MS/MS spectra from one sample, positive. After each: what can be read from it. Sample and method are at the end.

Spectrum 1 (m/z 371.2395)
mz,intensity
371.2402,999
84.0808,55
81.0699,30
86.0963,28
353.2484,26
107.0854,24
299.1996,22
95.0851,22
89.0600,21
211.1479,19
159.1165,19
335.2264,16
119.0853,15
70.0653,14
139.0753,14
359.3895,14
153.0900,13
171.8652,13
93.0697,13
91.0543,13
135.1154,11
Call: Small ions: 159.1165 C12H15+, 119.0853 C9H11+, 107.0854 C8H11+, 95.0851 C7H11+, 93.0697 C7H9+, 91.0543 C7H7+, 89.0600 C4H9O2+, 86.0963 C5H12N+, 84.0808 C5H10N+, 81.0699 C6H9+, 70.0653 C4H8N+. Possible markers: 91.0543 (benzyl or tropylium), 89.0600 (polyethylene glycol unit), 86.0963 (leucine or isoleucine immonium). It comes off at 3.5 min.

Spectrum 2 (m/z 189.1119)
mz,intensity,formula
83.0856,999,C6H11+
111.0804,628,C7H11O+ (loss of C2H6O3)
189.1122,265,C9H17O4+ (precursor)
55.0547,219,C4H7+
139.0755,213,C8H11O2+ (loss of CH6O2)
157.0859,210,C8H13O3+ (loss of CH4O)
69.0701,142,C5H9+
143.1067,79,C8H15O2+ (loss of CH2O2)
88.9525,63,
165.9820,58,
129.0912,52,C7H13O2+ (loss of C2H4O2)
84.0890,49,
93.0699,31,
95.0854,26,
121.9661,25,
97.0646,25,
121.0649,19,
79.0542,18,
125.0961,18,
138.9860,17,
175.0965,16,
55.0183,15,
166.9814,14,
136.0332,13,
141.0275,12,
Call: Tentatively Suberic acid monomethyl ester, COC(=O)CCCCCCC(=O)O (C9H16O4, [M+H]+). It comes off at 3.6 min.
Chance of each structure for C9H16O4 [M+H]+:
Suberic acid monomethyl ester, COC(=O)CCCCCCC(=O)O, p=0.57
Azelaic acid, O=C(O)CCCCCCCC(=O)O, p=0.10
other, p=0.33

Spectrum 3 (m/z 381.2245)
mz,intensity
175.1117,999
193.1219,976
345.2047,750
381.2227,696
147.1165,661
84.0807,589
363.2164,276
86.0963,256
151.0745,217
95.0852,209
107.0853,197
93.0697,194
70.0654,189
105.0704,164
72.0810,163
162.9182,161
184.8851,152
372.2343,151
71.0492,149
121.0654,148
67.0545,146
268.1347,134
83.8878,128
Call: Neutral losses: 2 H2O to 345.2047. Small ions: 147.1165 C11H15+, 121.0654 C8H9O+, 107.0853 C8H11+, 105.0704 C8H9+, 95.0852 C7H11+, 93.0697 C7H9+, 86.0963 C5H12N+, 84.0807 C5H10N+, 72.0810 C4H10N+, 70.0654 C4H8N+, 67.0545 C5H7+. Possible markers: 86.0963 (leucine or isoleucine immonium), 84.0807 (lysine or pipecolate immonium), 70.0654 (proline immonium). It comes off at 3.7 min.

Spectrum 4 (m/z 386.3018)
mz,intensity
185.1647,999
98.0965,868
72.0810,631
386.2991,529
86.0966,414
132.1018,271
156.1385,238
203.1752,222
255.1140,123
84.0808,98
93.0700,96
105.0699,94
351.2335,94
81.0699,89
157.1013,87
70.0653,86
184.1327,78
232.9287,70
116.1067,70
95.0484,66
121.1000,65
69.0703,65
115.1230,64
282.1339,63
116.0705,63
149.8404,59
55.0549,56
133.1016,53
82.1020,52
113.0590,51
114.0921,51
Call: Tentative formulas, best first: C20H40N3O4+ (score 0.16, explains 86%). Small ions: 157.1013 C12H13+, 156.1385 C9H18NO+, 133.1016 C10H13+, 116.0705 C5H10NO2+, 115.1230 C6H15N2+, 114.0921 C6H12NO+, 105.0699 C8H9+, 98.0965 C6H12N+, 93.0700 C7H9+, 86.0966 C5H12N+, 84.0808 C5H10N+, 81.0699 C6H9+, 72.0810 C4H10N+, 70.0653 C4H8N+, 69.0703 C5H9+, 55.0549 C4H7+. Possible markers: 86.0966 (leucine or isoleucine immonium). It comes off at 3.7 min.

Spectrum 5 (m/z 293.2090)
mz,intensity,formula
91.0541,999,C7H7+
200.2011,372,
58.0656,286,
151.1113,200,C10H15O+
92.0576,175,
275.1999,163,C18H27O2+ (loss of H2O)
95.0491,157,C6H7O+
95.0856,129,C7H11+
69.0701,124,C5H9+
81.0699,120,C6H9+
201.2038,111,
109.1012,93,C8H13+
105.0697,88,C8H9+
67.0545,61,C5H7+
107.0854,60,C8H11+
55.0546,58,C4H7+
84.0807,56,
93.0699,54,C7H9+
133.1009,51,C10H13+
119.0853,49,C9H11+
101.0596,48,C5H9O2+
145.1010,46,C11H13+
109.0650,44,C7H9O+
56.9653,42,
223.1176,39,
149.0957,37,
121.1011,37,
137.0965,37,
111.0806,37,
161.0965,37,
85.0646,36,
163.1117,36,
99.0806,35,
241.1271,35,
79.0545,34,
83.0856,34,
Call: Likely formula C18H28O3 ([M+H]+, ion C18H29O3+). It comes off at 3.9 min.

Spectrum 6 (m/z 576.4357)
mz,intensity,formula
576.4368,999,C33H58N3O5+ (precursor)
100.0756,394,C5H10NO+
72.0810,352,C4H10N+
311.1383,242,C18H19N2O3+
446.3261,236,C27H44NO4+
436.2234,178,
452.2179,156,
140.0700,154,C7H10NO2+
171.1492,147,C9H19N2O+
166.0862,82,C9H12NO2+
148.0754,80,C9H10NO+
287.1393,75,C16H19N2O3+
558.4303,61,
428.3158,61,C27H42NO3+
164.0705,55,C9H10NO2+
86.0967,51,C5H12N+
313.1537,50,C18H21N2O3+
70.0654,43,C4H8N+
114.0914,41,C6H12NO+
95.1337,37,
Call: Likely formula C33H57N3O5 ([M+H]+, ion C33H58N3O5+). It comes off at 3.9 min.
Chance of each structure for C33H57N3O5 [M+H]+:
CC(=O)NCCCCNCCCNC(=O)CCC(C)C1CCC2C3C(O)CC4CC(O)CCC4(C)C3CC(=O)C12C (in silico), p=0.12
CC(=O)NCCCNCCCCNC(=O)CCC(C)C1CCC2C3C(O)CC4CC(O)CCC4(C)C3CC(=O)C12C (in silico), p=0.03
other, p=0.85

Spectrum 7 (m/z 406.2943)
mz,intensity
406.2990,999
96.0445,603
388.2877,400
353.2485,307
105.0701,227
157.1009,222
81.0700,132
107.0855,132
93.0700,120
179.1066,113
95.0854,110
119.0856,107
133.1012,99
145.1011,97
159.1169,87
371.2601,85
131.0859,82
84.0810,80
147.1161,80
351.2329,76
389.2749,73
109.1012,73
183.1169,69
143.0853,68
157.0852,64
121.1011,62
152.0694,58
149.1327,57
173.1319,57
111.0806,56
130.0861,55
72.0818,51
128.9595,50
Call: Small ions: 173.1319 C13H17+, 159.1169 C12H15+, 157.1009 C12H13+, 149.1327 C11H17+, 147.1161 C11H15+, 145.1011 C11H13+, 143.0853 C11H11+, 133.1012 C10H13+, 131.0859 C10H11+, 121.1011 C9H13+, 119.0856 C9H11+, 109.1012 C8H13+, 107.0855 C8H11+, 105.0701 C8H9+, 95.0854 C7H11+, 93.0700 C7H9+, 84.0810 C5H10N+, 81.0700 C6H9+, 72.0818 C4H10N+. It comes off at 3.9 min.

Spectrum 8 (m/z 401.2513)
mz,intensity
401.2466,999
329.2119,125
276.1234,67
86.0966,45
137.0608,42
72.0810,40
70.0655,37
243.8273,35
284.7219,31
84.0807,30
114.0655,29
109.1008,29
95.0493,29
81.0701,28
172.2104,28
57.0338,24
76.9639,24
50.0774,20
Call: Small ions: 114.0655 C4H8N3O+, 109.1008 C8H13+, 86.0966 C5H12N+, 84.0807 C5H10N+, 81.0701 C6H9+, 72.0810 C4H10N+, 70.0655 C4H8N+, 57.0338 C3H5O+. Possible markers: 86.0966 (leucine or isoleucine immonium), 84.0807 (lysine or pipecolate immonium), 70.0655 (proline immonium). It comes off at 3.9 min.

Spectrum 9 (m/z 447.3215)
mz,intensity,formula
337.2522,999,C24H33O+
136.0618,771,
394.2717,686,C26H36NO2+ (loss of 2 H2O + NH3)
319.2415,410,C24H31+
75.0554,307,C2H7N2O+
114.0550,303,C5H8NO2+
411.3002,288,C26H39N2O2+ (loss of 2 H2O)
81.0699,252,C6H9+
95.0856,139,C7H11+
84.0808,132,C5H10N+
412.2852,107,C26H38NO3+ (loss of H2O + NH3)
225.1625,106,C17H21+
209.1311,105,C16H17+
366.2784,100,C25H36NO+ (loss of CH7NO3)
93.0695,100,C7H9+
107.0850,92,C8H11+
109.1010,92,C8H13+
213.1643,90,C16H21+
119.0855,90,C9H11+
185.1320,89,C14H17+
295.2408,88,C22H31+
70.0654,84,C4H8N+
133.1018,81,C10H13+
109.0648,79,C7H9O+
147.1170,77,C11H15+
227.1418,77,C16H19O+
104.0526,72,
112.0753,72,C6H10NO+
145.1011,71,C11H13+
293.2257,71,
338.2551,69,
171.8482,65,
105.0696,64,C8H9+
86.0965,62,C5H12N+
55.9837,62,
69.0702,60,C5H9+
Call: Best ion formula, uncertain: C26H43N2O4+. It comes off at 3.9 min.

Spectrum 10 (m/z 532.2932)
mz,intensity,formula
398.3053,999,
62.0604,488,C2H8NO+
337.2520,288,C24H33O+
416.3158,274,
144.1022,174,C7H14NO2+
399.3087,160,
319.2411,120,C24H31+
434.3278,116,C26H44NO4+ (loss of H2O4S)
209.1326,92,C16H17+
213.1635,90,C16H21+
199.1481,86,C15H19+
227.1428,85,C16H19O+
140.0681,71,
159.1158,55,C12H15+
110.0711,44,
241.1946,44,C18H25+
107.0855,35,
116.0704,34,
185.1328,34,
227.1786,33,
147.1166,29,
338.2539,26,
121.1010,25,
86.0965,25,
145.1019,24,
93.0699,23,
211.1490,22,
131.0851,22,
95.0857,21,
184.1328,21,
317.6985,20,
331.9824,20,
161.1321,20,
109.1009,19,
338.9470,19,
70.0656,19,
Call: Composition C26H46NO8S+; not identified further. It comes off at 4.0 min.

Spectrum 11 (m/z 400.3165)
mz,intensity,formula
185.1647,999,C10H21N2O+
86.0965,932,C5H12N+
98.0964,844,C6H12N+
170.1538,277,C10H20NO+
203.1752,256,C10H23N2O2+
186.1489,128,C10H20NO2+
105.0694,53,C8H9+
116.1066,53,C6H14NO+
81.0698,52,C6H9+
147.0643,51,C6H11O4+
72.0809,46,C4H10N+
71.0857,45,C5H11+
186.1674,40,
151.9412,40,
109.1013,40,
95.0853,39,
198.1488,38,
110.9649,38,
337.1385,37,
93.0697,36,
358.2086,36,
115.1229,36,
228.2072,35,
306.6822,34,
143.0849,34,
55.0544,34,
152.0577,34,
97.0647,32,
52.0503,30,
Call: Best ion formula, uncertain: C21H42N3O4+. It comes off at 4.0 min.

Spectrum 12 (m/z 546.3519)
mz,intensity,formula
140.0681,999,
110.0713,925,C5H8N3+
156.0768,918,C6H10N3O2+
546.3556,577,C30H48N3O6+ (precursor)
187.1486,317,C14H19+
233.1536,291,C15H21O2+
119.0857,245,C9H11+
159.1169,171,C12H15+
145.1011,146,C11H13+
173.1321,144,C13H17+
199.1482,138,C15H19+
107.0852,130,C8H11+
207.1388,125,C13H19O2+
133.1018,117,C10H13+
185.1331,109,C14H17+
95.0858,99,C7H11+
201.1635,99,C15H21+
245.1537,96,C16H21O2+
157.1020,94,C12H13+
86.0966,94,C5H12N+
189.1277,89,C13H17O+
84.0811,89,C5H10N+
183.1178,83,C14H15+
143.0860,83,C11H11+
59.9187,81,
294.9456,76,
337.2549,74,
89.9830,62,CNO4+
Call: Composition C30H48N3O6+; not identified further. Class: Steroids and steroid derivatives. It comes off at 4.0 min.

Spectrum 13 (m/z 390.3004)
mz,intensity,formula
354.2815,999,
337.2523,884,C24H33O+ (loss of 2 H2O + NH3)
149.0233,739,C8H5O3+
319.2416,350,C24H31+ (loss of H9NO3)
100.0756,323,C5H10NO+
159.1167,323,C12H15+
209.1323,320,C16H17+
199.1483,298,C15H19+
227.1438,296,
353.2472,232,
213.1636,218,C16H21+
372.2950,214,
81.0701,211,C6H9+
145.1011,196,C11H13+
95.0855,187,C7H11+
119.0856,184,C9H11+
121.1010,183,C9H13+
147.1167,171,C11H15+
133.1013,171,C10H13+
93.0698,157,C7H9+
371.2587,157,
105.0700,157,C8H9+
211.1478,151,C16H19+
185.1321,150,C14H17+
107.0856,147,C8H11+
131.0855,147,C10H11+
157.1013,137,C12H13+
225.1645,135,
355.2826,133,
335.2360,130,
227.1792,128,C17H23+
71.0858,126,C5H11+
143.0857,126,C11H11+
109.1011,125,C8H13+
104.0707,114,C4H10NO2+
135.1166,77,C10H15+
Call: Composition C24H40NO3+; not identified further. It comes off at 4.0 min.

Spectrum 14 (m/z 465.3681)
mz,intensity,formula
465.3691,999,C27H49N2O4+ (precursor)
394.3100,419,C27H40NO+ (loss of H9NO3)
447.3574,170,C27H47N2O3+ (loss of H2O)
412.3216,167,C27H42NO2+ (loss of 2 H2O + NH3)
429.3460,146,C27H45N2O2+ (loss of 2 H2O)
152.0565,89,
137.0457,86,
430.3347,80,
156.0768,71,
448.3464,67,
112.0755,62,C6H10NO+
95.0854,59,C7H11+
147.1168,58,C11H15+
168.0768,53,
110.0713,53,
72.0808,52,C4H10N+
411.3374,51,C27H43N2O+ (loss of 3 H2O)
93.0699,49,C7H9+
133.1007,47,C10H13+
140.0681,47,
136.0617,45,
121.1009,44,C9H13+
435.8012,43,
81.0700,43,C6H9+
253.1931,40,
84.0806,35,C5H10N+
168.0227,34,
76.0393,33,C2H6NO2+
52.0204,33,
72.8955,31,
Call: [M+H]+ of C27H48N2O4; probably 1,3-diaminopropane-CA, CC(CCC(=O)NCCCN)C1CCC2C3C(O)CC4CC(O)CCC4(C)C3CC(O)C12C or a near isomer. It comes off at 4.1 min.
Chance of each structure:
1,3-diaminopropane-CA, CC(CCC(=O)NCCCN)C1CCC2C3C(O)CC4CC(O)CCC4(C)C3CC(O)C12C as [M+H]+, p=0.11
CC(CCC(=O)NCCCN)C1CCC2C3C(O)C(O)C4CC(O)CCC4(C)C3CCC12C as [M+H]+ (in silico), p=0.07
CC(CCC(=O)NC1CC1)C1CCC2C3C(O)CC4CC(O)CCC4(C)C3CC(O)C12C as [M+NH4]+, p=0.05
other, p=0.77

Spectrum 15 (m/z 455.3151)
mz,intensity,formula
455.3152,999,C29H43O4+ (precursor)
144.1020,944,
159.1169,816,C12H15+
119.0856,736,C9H11+
173.1325,714,C13H17+
95.0855,652,C7H11+
187.1479,592,C14H19+
81.0700,584,C6H9+
161.1321,581,C12H17+
133.1012,564,C10H13+
145.1011,555,C11H13+
199.1484,535,C15H19+
107.0854,526,C8H11+
147.1165,487,C11H15+
121.1011,442,C9H13+
157.1012,408,C12H13+
437.3067,396,C29H41O3+ (loss of H2O)
175.1485,382,C13H19+
201.1633,382,C15H21+
191.1430,374,C13H19O+
163.1482,356,C12H19+
185.1323,344,C14H17+
131.0854,338,C10H11+
105.0698,304,C8H9+
189.1638,296,C14H21+
213.1632,284,C16H21+
171.1167,283,C13H15+
93.0699,276,C7H9+
149.1326,265,C11H17+
109.1011,258,C8H13+
135.1167,255,C10H15+
217.1588,252,C15H21O+
161.0959,249,C11H13O+
189.1275,242,C13H17O+
83.0493,216,C5H7O+
409.3087,212,C28H41O2+ (loss of CH2O2)
Call: Composition C29H43O4+; not identified further. It comes off at 4.1 min.

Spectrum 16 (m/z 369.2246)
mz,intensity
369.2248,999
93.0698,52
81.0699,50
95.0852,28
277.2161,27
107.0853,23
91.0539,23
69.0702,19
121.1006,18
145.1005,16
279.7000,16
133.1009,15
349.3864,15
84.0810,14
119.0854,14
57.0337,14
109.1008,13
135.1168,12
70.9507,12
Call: Small ions: 145.1005 C11H13+, 135.1168 C10H15+, 133.1009 C10H13+, 121.1006 C9H13+, 119.0854 C9H11+, 109.1008 C8H13+, 107.0853 C8H11+, 95.0852 C7H11+, 93.0698 C7H9+, 91.0539 C7H7+, 84.0810 C5H10N+, 81.0699 C6H9+, 69.0702 C5H9+, 57.0337 C3H5O+. Possible markers: 91.0539 (benzyl or tropylium), 84.0810 (lysine or pipecolate immonium). It comes off at 4.3 min.

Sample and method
Organism or sample type: Mus musculus
Acquired on: Q Exactive
Preparation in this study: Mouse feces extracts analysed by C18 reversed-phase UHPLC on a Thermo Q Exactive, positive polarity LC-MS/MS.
Medium: normal chow diet
Genotype: wild type
Material: feces
Dataset: SEED - Fpr1
Keywords: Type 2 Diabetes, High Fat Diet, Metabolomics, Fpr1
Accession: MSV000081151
